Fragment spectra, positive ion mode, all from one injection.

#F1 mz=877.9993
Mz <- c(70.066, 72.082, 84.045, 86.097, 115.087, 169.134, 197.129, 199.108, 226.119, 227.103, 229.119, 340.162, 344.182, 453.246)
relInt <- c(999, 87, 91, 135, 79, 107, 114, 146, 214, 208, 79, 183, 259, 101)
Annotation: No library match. Formula: undetermined. By mass alone: 169.134 C9H17N2O+, 115.087 C5H11N2O+, 86.097 C5H12N+, 84.045 C4H6NO+. RT = 12.7 min

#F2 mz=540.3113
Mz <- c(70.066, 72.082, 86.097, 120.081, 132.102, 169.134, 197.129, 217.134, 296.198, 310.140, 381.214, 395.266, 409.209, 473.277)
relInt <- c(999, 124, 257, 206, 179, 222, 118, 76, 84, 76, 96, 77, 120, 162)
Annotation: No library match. Formula: undetermined. By mass alone: 169.134 C9H17N2O+, 132.102 C6H14NO2+, 120.081 C8H10N+, 86.097 C5H12N+. Commonly read as 120.081 (phenylalanine immonium), 86.097 (leucine or isoleucine immonium), though other structures fit. RT = 12.7 min

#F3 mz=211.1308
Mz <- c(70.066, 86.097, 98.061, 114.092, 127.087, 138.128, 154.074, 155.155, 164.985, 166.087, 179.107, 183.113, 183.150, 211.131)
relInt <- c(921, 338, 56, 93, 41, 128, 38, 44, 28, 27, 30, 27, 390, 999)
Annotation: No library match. Formula: undetermined. By mass alone: 138.128 C9H16N+, 86.097 C5H12N+. Commonly read as 86.097 (leucine or isoleucine immonium), though other structures fit. RT = 12.8 min

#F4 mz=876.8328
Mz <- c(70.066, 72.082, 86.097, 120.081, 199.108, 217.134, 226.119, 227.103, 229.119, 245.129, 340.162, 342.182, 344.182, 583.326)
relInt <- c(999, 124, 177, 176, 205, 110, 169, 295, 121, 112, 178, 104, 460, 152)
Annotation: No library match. Formula: undetermined. By mass alone: 120.081 C8H10N+, 86.097 C5H12N+. Commonly read as 120.081 (phenylalanine immonium), 86.097 (leucine or isoleucine immonium), though other structures fit. RT = 12.8 min

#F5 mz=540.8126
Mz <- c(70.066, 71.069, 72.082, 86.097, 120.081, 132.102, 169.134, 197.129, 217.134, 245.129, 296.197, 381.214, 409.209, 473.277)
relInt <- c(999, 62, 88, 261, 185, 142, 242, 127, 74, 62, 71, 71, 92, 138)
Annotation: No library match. Formula: undetermined. By mass alone: 169.134 C9H17N2O+, 132.102 C6H14NO2+, 120.081 C8H10N+, 86.097 C5H12N+. Commonly read as 120.081 (phenylalanine immonium), 86.097 (leucine or isoleucine immonium), though other structures fit. RT = 12.8 min

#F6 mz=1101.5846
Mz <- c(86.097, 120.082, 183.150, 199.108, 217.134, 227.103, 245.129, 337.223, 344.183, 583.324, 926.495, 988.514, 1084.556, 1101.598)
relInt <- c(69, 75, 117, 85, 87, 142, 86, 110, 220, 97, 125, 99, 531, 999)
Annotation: Ion formula probably C55H78N11O13+. The selected precursor is its M+1 isotope peak. Estimated probability 0.82. RT = 12.8 min

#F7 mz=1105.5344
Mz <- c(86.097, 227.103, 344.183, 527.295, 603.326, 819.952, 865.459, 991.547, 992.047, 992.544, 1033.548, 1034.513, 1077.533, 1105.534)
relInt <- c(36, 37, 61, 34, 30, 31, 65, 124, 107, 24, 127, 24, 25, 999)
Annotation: Composition C55H74N10NaO13+; not identified further. This ion alone may not settle the call. RT = 12.8 min

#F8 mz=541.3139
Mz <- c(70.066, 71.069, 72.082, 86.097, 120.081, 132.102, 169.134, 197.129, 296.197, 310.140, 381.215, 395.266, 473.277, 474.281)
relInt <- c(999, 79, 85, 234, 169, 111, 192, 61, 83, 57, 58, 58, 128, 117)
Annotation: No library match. Formula: undetermined. By mass alone: 169.134 C9H17N2O+, 132.102 C6H14NO2+, 120.081 C8H10N+, 86.097 C5H12N+. Commonly read as 120.081 (phenylalanine immonium), 86.097 (leucine or isoleucine immonium), though other structures fit. RT = 12.8 min

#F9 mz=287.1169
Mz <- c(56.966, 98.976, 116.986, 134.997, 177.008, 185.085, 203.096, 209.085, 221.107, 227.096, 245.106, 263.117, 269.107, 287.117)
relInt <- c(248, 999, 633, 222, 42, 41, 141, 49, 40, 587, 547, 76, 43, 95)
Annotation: Likely calcium adduct ion: CaC12H23O5+. Estimated probability 0.89. RT = 12.8 min

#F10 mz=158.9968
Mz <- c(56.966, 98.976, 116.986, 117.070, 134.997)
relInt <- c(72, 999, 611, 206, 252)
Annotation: Likely inorganic or metal-containing ion. Estimated probability 0.80. RT = 12.8 min

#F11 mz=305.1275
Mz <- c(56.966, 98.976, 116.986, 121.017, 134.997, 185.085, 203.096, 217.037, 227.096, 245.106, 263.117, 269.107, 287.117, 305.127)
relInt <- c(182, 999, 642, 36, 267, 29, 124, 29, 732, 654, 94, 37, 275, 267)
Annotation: Likely calcium adduct ion: CaC12H25O6+. Estimated probability 0.80. RT = 12.8 min

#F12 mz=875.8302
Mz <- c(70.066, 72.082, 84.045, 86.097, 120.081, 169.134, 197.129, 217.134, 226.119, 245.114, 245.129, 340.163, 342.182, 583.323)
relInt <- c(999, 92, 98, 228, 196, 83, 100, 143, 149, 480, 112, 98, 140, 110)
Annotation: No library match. Formula: undetermined. By mass alone: 169.134 C9H17N2O+, 120.081 C8H10N+, 86.097 C5H12N+, 84.045 C4H6NO+. Commonly read as 120.081 (phenylalanine immonium), 86.097 (leucine or isoleucine immonium), though other structures fit. RT = 12.8 min

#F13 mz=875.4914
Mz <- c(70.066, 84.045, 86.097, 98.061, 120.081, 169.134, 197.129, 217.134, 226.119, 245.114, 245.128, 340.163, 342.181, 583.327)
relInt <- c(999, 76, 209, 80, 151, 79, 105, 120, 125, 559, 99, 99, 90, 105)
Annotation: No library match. Formula: undetermined. By mass alone: 169.134 C9H17N2O+, 120.081 C8H10N+, 98.061 C5H8NO+, 86.097 C5H12N+, 84.045 C4H6NO+. Commonly read as 120.081 (phenylalanine immonium), 86.097 (leucine or isoleucine immonium), though other structures fit. RT = 12.8 min

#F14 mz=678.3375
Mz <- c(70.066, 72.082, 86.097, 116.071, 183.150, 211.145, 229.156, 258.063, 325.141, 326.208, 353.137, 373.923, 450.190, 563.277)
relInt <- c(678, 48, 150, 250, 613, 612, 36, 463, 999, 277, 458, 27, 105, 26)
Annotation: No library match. Formula: undetermined. By mass alone: 116.071 C5H10NO2+, 86.097 C5H12N+. Commonly read as 86.097 (leucine or isoleucine immonium), though other structures fit. RT = 12.8 min

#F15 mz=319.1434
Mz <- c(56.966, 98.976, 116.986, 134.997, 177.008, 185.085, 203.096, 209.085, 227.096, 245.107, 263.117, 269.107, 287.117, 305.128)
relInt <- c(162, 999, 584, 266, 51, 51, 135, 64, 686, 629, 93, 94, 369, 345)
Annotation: Likely calcium adduct ion: CaC13H27O6+. Estimated probability 0.85. RT = 12.8 min

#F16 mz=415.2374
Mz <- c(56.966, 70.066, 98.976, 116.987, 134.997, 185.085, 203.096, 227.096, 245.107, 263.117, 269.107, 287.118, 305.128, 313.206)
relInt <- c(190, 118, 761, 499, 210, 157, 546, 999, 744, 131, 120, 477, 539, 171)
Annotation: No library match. Formula: undetermined. RT = 12.8 min

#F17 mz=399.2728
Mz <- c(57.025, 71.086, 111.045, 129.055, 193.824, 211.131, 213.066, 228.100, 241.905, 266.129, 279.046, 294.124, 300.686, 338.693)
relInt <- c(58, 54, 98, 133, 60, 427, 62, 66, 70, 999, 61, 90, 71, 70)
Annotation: Composition C20H40NaO6+; not identified further. This ion alone may not settle the call. Much of the strong signal is not assigned to this ion. RT = 12.8 min

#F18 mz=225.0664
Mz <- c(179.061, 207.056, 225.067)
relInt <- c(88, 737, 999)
annotation <- c("C12H7N2+ (loss of CH2O2)", "C13H7N2O+ (loss of H2O)", "precursor")
Annotation: [M+H]+ of C13H8N2O2; probably phenazine-1-carboxylic acid, O=C(O)c1cccc2nc3ccccc3nc12 or a near isomer. Class: Diazanaphthalenes. Estimated probability 0.88. RT = 12.9 min.
Ranked candidates for C13H8N2O2 [M+H]+: phenazine-1-carboxylic acid, O=C(O)c1cccc2nc3ccccc3nc12 (0.45) | none of these (0.55)

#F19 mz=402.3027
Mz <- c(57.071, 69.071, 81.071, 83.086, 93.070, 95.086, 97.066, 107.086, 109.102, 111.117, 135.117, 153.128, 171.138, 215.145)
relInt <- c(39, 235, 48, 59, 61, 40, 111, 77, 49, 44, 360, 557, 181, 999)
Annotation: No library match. Formula: undetermined. By mass alone: 171.138 C10H19O2+, 153.128 C10H17O+, 135.117 C10H15+, 107.086 C8H11+, 97.066 C6H9O+, 93.070 C7H9+, 83.086 C6H11+. RT = 12.9 min

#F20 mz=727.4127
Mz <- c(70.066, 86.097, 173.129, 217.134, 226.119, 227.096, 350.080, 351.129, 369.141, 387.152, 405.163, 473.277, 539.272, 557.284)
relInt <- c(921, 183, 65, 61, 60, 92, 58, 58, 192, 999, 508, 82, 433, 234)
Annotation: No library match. Formula: undetermined. By mass alone: 173.129 C8H17N2O2+, 86.097 C5H12N+. Commonly read as 86.097 (leucine or isoleucine immonium), though other structures fit. RT = 12.9 min

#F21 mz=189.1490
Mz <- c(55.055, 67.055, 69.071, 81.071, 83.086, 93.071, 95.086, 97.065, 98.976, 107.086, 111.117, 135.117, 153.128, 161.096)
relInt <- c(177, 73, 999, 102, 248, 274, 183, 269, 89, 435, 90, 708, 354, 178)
annotation <- c("C4H7+", "C5H7+", "C5H9+", "C6H9+", "C6H11+", "C7H9+ (loss of C3H12O3)", "C7H11+ (loss of C3H10O3)", "C6H9O+ (loss of C4H12O2)", NA, "C8H11+ (loss of C2H10O3)", "C8H15+ (loss of C2H6O3)", "C10H15+ (loss of 3 H2O)", "C10H17O+ (loss of 2 H2O)", NA)
Annotation: Tentatively 3-Hydroxydecanoic acid, CCCCCCCC(O)CC(=O)O or a related isomer (C10H20O3, [M+H]+). Estimated probability 0.52. RT = 12.9 min.
Ranked candidates for C10H20O3 [M+H]+: 10-Hydroxydecanoic acid, O=C(O)CCCCCCCCCO (0.06) | 3-Hydroxydecanoic acid, CCCCCCCC(O)CC(=O)O (0.05) | none of these (0.89)

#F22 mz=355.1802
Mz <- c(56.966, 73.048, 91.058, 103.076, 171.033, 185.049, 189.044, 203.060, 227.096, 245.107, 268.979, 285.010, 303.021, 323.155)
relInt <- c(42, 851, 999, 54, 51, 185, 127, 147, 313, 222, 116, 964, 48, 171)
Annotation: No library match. Formula: undetermined. Mass differences fit CH4O to 323.155. By mass alone: 103.076 C5H11O2+. RT = 12.9 min

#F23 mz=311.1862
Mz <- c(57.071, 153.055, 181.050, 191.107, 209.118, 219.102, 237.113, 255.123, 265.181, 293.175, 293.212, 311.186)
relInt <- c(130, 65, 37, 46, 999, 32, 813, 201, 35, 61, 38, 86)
annotation <- c("C4H9+", "C8H9O3+", NA, "C12H15O2+", "C12H17O3+", NA, "C13H17O4+ (loss of C4H10O)", "C13H19O5+ (loss of C4H8)", NA, "C17H25O4+ (loss of H2O)", NA, "precursor")
Annotation: C17H27O5+; most likely C17H26O5 as [M+H]+. No structure assigned. Estimated probability 0.88. RT = 12.9 min

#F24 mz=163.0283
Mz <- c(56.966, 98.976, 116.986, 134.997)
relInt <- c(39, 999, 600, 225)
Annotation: Likely inorganic or metal-containing ion. Estimated probability 0.80. RT = 13.0 min

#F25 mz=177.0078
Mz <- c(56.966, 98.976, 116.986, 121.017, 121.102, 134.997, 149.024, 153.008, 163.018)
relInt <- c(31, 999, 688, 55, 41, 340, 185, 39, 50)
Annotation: Likely calcium adduct ion: CaC4H9O5+. Estimated probability 0.90. RT = 13.0 min

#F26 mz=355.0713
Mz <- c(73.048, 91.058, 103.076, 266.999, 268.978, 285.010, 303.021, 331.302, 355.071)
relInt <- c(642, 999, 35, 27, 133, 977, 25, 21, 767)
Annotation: Likely siloxane background ion. Estimated probability 0.95. RT = 13.0 min

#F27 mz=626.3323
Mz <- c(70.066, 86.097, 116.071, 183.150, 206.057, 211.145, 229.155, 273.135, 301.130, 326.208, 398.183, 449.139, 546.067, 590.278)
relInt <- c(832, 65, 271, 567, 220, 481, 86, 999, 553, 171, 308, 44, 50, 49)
annotation <- c("C4H8N+", "C5H12N+", "C5H10NO2+", "C10H19N2O+", "C9H8N3O3+", "C11H19N2O2+", "C11H21N2O3+", NA, "C15H17N4O3+", "C16H28N3O4+", "C20H24N5O4+", NA, NA, NA)
Annotation: C31H44N7O7+; most likely C31H43N7O7 as [M+H]+. No structure assigned. Estimated probability 0.83. RT = 13.0 min

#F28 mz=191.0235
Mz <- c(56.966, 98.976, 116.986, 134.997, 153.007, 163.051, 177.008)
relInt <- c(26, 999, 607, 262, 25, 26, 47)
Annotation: Likely calcium adduct ion: CaC5H11O5+. Estimated probability 0.88. RT = 13.0 min

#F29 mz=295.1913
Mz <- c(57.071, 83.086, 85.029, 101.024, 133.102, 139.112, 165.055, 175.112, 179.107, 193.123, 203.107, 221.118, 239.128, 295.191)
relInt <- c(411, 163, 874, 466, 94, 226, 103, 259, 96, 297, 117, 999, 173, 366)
annotation <- c("C4H9+", "C6H11+", "C4H5O2+", "C4H5O3+", "C10H13+", "C9H15O+", "C9H9O3+", "C12H15O+", "C11H15O2+", "C12H17O2+", NA, "C13H17O3+ (loss of C4H10O)", "C13H19O4+ (loss of C4H8)", "precursor")
Annotation: C17H27O4+; most likely C17H26O4 as [M+H]+. No structure assigned. Estimated probability 0.88. RT = 13.2 min

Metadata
Source: Pseudomonas frederiksbergensis
MS platform: Q Exactive
Preparation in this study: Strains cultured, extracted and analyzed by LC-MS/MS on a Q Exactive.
Strain: OS210
Title: Tiny Earth JGI strains Batch 1
